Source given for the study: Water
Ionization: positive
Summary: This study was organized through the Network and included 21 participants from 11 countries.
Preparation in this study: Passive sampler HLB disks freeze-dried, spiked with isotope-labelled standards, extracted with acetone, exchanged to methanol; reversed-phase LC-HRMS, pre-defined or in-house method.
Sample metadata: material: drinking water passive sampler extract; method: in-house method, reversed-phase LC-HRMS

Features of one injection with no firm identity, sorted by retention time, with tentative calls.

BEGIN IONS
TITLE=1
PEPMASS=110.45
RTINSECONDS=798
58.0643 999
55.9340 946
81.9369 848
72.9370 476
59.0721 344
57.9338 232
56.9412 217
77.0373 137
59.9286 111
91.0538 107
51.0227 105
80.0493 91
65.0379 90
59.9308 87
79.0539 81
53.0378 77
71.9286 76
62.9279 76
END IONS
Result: No confident formula. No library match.

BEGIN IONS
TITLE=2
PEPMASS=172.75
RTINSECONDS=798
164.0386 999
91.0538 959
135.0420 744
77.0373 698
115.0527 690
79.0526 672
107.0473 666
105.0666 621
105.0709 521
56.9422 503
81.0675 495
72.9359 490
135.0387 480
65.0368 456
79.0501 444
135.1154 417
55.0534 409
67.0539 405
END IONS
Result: No confident formula. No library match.

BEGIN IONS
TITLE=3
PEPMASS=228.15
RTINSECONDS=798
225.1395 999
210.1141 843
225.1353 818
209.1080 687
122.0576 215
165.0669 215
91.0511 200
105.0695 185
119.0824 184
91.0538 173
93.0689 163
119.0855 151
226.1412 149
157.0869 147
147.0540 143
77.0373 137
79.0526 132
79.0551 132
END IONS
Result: Low-mass fragments fit 119.0855 C9H11+, 91.0538 C7H7+. No confident formula. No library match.

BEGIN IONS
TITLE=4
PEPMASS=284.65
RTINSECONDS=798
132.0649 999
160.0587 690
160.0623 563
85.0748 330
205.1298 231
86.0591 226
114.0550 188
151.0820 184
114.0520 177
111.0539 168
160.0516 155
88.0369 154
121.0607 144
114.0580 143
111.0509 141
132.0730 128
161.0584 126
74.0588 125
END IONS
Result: No confident formula. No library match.

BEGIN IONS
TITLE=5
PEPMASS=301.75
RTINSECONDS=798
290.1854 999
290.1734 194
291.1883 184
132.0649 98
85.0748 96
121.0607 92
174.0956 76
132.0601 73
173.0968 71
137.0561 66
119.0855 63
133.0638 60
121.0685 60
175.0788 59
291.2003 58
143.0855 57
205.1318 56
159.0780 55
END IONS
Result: No confident formula. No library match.

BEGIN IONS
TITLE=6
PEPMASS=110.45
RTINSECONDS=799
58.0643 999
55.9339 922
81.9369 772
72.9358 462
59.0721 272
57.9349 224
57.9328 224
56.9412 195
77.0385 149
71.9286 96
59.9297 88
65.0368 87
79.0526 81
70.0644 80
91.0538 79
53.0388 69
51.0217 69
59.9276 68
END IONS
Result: No confident formula. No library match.

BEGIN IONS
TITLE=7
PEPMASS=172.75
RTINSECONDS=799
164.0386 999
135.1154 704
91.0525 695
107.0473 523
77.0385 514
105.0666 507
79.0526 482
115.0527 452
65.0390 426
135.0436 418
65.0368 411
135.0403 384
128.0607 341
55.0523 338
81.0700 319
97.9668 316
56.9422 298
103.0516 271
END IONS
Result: No confident formula. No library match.

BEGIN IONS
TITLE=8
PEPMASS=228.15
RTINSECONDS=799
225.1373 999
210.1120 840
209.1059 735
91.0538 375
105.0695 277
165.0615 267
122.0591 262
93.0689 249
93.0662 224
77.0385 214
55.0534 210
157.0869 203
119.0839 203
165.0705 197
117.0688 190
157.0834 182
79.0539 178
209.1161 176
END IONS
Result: Low-mass fragments fit 79.0539 C6H7+, 77.0385 C6H5+. No confident formula. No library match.

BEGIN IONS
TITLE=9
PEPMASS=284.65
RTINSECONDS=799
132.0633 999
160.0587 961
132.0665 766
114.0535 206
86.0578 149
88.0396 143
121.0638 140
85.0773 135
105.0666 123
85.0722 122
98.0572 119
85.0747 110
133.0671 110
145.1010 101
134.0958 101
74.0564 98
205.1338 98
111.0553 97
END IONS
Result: No confident formula. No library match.

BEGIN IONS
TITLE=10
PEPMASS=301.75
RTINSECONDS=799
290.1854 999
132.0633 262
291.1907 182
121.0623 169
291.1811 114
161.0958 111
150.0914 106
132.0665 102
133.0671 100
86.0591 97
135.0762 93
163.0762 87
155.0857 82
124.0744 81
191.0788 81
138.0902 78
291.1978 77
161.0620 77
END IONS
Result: No confident formula. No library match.

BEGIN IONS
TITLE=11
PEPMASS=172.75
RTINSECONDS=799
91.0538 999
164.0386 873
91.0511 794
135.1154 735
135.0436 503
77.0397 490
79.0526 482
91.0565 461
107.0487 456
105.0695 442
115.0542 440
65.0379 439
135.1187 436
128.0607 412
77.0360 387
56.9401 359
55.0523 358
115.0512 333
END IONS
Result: No confident formula. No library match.

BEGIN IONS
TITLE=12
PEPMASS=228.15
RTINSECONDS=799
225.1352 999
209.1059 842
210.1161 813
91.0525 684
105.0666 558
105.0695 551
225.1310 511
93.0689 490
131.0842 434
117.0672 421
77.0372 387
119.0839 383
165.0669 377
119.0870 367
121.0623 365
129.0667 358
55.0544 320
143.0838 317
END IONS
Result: Low-mass fragments fit 55.0544 C4H7+. No confident formula. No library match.

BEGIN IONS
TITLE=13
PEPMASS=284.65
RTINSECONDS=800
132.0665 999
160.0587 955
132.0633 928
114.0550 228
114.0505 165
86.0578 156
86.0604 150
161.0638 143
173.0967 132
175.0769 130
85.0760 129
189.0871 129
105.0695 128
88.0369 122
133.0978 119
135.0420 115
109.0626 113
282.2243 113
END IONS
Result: No confident formula. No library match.

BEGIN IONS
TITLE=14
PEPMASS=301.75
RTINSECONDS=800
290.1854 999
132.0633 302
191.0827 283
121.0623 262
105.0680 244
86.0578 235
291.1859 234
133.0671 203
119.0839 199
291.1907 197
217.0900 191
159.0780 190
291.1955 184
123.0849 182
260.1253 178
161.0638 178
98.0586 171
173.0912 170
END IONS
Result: No confident formula. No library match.

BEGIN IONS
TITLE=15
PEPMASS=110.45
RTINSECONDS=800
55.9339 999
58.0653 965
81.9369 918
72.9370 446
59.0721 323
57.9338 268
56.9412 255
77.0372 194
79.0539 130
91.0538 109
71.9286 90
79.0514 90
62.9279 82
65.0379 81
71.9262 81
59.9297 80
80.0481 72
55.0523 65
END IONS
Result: No confident formula. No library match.

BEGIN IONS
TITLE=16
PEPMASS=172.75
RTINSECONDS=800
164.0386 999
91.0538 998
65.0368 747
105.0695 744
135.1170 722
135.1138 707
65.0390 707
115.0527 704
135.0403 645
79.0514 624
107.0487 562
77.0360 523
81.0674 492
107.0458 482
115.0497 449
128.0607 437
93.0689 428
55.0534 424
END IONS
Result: No confident formula. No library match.

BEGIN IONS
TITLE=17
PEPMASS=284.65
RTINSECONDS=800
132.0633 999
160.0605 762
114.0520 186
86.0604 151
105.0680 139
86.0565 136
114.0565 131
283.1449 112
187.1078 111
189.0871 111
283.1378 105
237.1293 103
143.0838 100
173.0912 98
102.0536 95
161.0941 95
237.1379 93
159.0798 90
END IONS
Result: No confident formula. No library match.

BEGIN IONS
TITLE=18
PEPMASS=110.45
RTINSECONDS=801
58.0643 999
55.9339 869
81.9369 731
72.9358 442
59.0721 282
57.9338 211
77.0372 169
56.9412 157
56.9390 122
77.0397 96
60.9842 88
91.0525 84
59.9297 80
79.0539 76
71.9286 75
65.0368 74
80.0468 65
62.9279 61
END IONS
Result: No confident formula. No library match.

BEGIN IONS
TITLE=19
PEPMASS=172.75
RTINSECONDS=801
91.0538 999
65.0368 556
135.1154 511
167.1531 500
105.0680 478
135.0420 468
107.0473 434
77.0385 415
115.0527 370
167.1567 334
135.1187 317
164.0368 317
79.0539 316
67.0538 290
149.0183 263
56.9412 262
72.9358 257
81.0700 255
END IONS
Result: No confident formula. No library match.

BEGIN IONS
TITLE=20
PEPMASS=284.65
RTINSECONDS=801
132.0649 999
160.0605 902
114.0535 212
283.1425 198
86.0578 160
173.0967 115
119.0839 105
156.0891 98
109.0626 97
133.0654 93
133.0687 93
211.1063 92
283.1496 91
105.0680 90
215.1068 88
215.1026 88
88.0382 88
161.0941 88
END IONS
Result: No confident formula. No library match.

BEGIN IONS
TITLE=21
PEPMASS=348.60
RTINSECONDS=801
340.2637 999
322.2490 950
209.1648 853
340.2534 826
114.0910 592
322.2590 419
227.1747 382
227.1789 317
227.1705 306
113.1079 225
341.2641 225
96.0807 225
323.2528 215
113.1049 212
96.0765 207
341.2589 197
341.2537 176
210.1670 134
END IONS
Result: Low-mass fragments fit 113.1079 C6H13N2+, 96.0807 C6H10N+. No confident formula. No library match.

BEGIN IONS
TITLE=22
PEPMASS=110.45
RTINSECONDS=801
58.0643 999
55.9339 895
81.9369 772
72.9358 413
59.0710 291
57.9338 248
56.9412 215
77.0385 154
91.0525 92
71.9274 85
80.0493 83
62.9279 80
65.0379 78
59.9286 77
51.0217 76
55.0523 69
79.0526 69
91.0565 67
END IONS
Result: No confident formula. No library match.

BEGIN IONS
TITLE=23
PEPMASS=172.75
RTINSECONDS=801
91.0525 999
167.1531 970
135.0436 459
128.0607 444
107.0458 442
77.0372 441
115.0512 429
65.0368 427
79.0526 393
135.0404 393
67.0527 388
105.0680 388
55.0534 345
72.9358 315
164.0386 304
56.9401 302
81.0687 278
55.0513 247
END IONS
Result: No confident formula. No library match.

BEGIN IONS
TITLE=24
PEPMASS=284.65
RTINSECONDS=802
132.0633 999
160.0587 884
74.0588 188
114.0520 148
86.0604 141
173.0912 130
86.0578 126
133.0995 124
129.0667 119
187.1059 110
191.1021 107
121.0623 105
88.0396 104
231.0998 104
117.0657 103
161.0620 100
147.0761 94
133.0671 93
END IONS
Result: No confident formula. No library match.

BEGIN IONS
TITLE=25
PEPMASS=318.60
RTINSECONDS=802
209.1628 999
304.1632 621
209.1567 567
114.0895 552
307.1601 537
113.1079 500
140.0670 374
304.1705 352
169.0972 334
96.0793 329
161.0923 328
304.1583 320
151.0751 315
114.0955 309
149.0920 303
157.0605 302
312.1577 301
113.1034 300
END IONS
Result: Low-mass fragments fit 113.1079 C6H13N2+. No confident formula. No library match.
